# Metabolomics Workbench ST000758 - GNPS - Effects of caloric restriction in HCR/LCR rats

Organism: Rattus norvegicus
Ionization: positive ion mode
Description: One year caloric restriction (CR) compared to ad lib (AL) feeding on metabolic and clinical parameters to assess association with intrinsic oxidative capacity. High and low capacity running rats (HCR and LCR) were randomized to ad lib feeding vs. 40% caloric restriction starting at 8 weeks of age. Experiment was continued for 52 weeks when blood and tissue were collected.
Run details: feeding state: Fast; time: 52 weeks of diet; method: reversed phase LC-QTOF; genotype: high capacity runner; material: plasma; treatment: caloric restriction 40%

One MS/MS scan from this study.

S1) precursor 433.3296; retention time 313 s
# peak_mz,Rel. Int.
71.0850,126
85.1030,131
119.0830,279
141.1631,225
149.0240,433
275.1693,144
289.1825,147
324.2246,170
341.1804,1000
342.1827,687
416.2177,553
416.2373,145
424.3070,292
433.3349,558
Ion formula C27H45O4+; adduct and structure open. This scan alone may not settle the call. Some main peaks are unassigned, so the spectrum may be mixed.
